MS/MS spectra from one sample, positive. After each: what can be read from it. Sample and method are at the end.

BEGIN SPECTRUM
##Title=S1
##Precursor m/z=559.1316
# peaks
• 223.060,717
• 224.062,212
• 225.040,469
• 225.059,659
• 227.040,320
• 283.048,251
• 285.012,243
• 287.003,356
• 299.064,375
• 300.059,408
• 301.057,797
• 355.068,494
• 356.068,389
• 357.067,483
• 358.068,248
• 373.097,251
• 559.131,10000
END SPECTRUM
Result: Reads as siloxane background ion. A better scan would help confirm this. (p = 0.93). Retention time: 8.9 min.

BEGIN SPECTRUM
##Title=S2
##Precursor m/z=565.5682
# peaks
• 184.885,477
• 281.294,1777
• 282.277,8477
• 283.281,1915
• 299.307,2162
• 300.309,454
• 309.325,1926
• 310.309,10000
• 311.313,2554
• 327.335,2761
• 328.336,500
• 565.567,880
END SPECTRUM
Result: Tentatively N-[2-(hexadecanoylamino)ethyl]octadecanamide, CCCCCCCCCCCCCCCCCC(=O)NCCNC(=O)CCCCCCCCCCCCCCC or a related isomer (C36H72N2O2, [M+H]+). Class: Fatty Acyls. (p = 0.52). Retention time: 9.2 min.
Peak formulas, by exact mass: 281.294 C18H37N2+ | 282.277 C18H36NO+ | 299.307 C18H39N2O+ | 309.325 C20H41N2+ | 310.309 C20H40NO+ | 327.335 C20H43N2O+ | 565.567 precursor
Structure candidates for C36H72N2O2 [M+H]+, most likely first: N-[2-(hexadecanoylamino)ethyl]octadecanamide, CCCCCCCCCCCCCCCCCC(=O)NCCNC(=O)CCCCCCCCCCCCCCC 43% | other 57%

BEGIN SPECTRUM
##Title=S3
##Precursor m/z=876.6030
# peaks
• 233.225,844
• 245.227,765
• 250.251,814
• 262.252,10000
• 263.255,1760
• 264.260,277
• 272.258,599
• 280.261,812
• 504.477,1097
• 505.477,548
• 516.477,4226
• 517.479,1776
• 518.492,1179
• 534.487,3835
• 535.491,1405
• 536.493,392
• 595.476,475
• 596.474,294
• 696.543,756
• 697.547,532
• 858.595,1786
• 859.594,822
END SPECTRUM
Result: Tentatively the lipid Hex2Cer 34:2;O3 (C46H85NO14, [M+H]+). (p = 0.68). Retention time: 9.5 min.
Peak formulas, by exact mass: 233.225 C17H29+ | 245.227 C18H29+ | 250.251 C17H32N+ | 262.252 C18H32N+ | 272.258 C16H34NO2+ | 280.261 C18H34NO+ | 504.477 C33H62NO2+ | 516.477 C34H62NO2+ | 518.492 C34H64NO2+ | 534.487 C34H64NO3+ | 595.476 C32H67O9+ | 696.543 C40H74NO8+ | 697.547 C37H77O11+ | 858.595 C46H84NO13+ (H2O lost)

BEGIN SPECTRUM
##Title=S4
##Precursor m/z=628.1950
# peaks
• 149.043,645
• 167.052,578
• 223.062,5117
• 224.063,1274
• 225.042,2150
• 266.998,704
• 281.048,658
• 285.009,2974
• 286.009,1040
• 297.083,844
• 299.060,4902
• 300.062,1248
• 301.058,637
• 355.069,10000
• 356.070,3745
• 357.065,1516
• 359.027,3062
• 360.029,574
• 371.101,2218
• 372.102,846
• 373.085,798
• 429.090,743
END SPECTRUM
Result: Reads as siloxane background ion. (p = 0.95). Retention time: 9.5 min.

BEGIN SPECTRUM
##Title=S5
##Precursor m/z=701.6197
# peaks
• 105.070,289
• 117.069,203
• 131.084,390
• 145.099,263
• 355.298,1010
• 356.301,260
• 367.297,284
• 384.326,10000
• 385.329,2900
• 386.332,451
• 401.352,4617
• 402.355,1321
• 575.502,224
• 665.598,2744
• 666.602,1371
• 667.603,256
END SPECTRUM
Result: Tentative composition C44H81N2O4+. (p = 0.67). Retention time: 9.6 min.
Peak formulas, by exact mass: 355.298 C25H39O+ | 384.326 C26H42NO+ | 401.352 C26H45N2O+ | 665.598 C44H77N2O2+ (2 H2O lost)
Structure candidates for C44H80N2O4 [M+H]+, most likely first: CCCCCCC(O)CCCCCCCCCCC(=O)NCc1cccc(CNC(=O)CCCCCCCCCCC(O)CCCCCC)c1 28% | CCCCCCC(O)CCCCCCCCCCC(=O)NCc1ccc(CNC(=O)CCCCCCCCCCC(O)CCCCCC)cc1 17% | CCCCCCCC(O)CCCCCCCCCC(=O)NCc1cccc(CNC(=O)CCCCCCCCCC(O)CCCCCCC)c1 3% | other 52%

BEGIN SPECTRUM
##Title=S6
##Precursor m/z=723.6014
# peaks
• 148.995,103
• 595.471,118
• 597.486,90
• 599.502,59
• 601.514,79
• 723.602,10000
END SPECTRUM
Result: Tentative composition C46H79N2O4+. A better scan would help confirm this. (p = 0.69). Retention time: 9.6 min.
Peak formulas, by exact mass: 595.471 C39H63O4+ | 597.486 C39H65O4+ | 599.502 C39H67O4+ | 601.514 C39H69O4+ | 723.602 precursor

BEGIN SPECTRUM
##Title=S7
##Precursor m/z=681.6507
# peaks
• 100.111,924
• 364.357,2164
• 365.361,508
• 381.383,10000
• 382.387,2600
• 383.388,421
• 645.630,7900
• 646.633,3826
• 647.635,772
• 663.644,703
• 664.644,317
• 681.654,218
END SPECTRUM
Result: Tentatively CCCCCCC(O)CCCCCCCCCCC(=O)NCCCCCCNC(=O)CCCCCCCCCCC(O)CCCCCC or a related isomer (C42H84N2O4, [M+H]+). (p = 0.51). Retention time: 9.6 min.
Peak formulas, by exact mass: 100.111 C6H14N+ | 364.357 C24H46NO+ | 381.383 C24H49N2O+ | 645.630 C42H81N2O2+ (2 H2O lost) | 681.654 precursor
Structure candidates for C42H84N2O4 [M+H]+, most likely first: CCCCCCC(O)CCCCCCCCCCC(=O)NCCCCCCNC(=O)CCCCCCCCCCC(O)CCCCCC 51% | CCCCCCCCC(O)CCCCCCCCC(=O)NCCCCCCNC(=O)CCCCCCCCC(O)CCCCCCCC 4% | other 45%

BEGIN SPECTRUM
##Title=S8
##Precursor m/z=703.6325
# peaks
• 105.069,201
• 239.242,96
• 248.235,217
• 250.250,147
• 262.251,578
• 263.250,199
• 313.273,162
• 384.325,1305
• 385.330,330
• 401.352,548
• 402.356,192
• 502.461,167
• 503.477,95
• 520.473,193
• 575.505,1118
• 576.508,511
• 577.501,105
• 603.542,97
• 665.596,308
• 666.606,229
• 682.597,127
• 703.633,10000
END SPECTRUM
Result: Tentatively CCCCCCCCC=CCCCCCCCC(=O)OCC(CN1CCN(C)CC1)OC(=O)CCCCCCCC=CCCCCCCCC or a related isomer (C44H82N2O4, [M+H]+). A better scan would help confirm this. (p = 0.59). Retention time: 9.6 min.
Peak formulas, by exact mass: 105.069 C8H9+ | 248.235 C17H30N+ | 250.250 C17H32N+ | 262.251 C18H32N+ | 313.273 C19H37O3+ | 384.325 C26H42NO+ | 401.352 C26H45N2O+ | 502.461 C33H60NO2+ | 520.473 C33H62NO3+ | 703.633 precursor
Structure candidates for C44H82N2O4 [M+H]+, most likely first: CCCCCCCCC=CCCCCCCCC(=O)OCC(CN1CCN(C)CC1)OC(=O)CCCCCCCC=CCCCCCCCC 59% | other 41%

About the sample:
Source given for the study: food metagenome
Mass spectrometer: maXis
Sample: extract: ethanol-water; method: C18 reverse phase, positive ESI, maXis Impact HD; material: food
Title: GFOP - Food - Plate1-26;28
Accession: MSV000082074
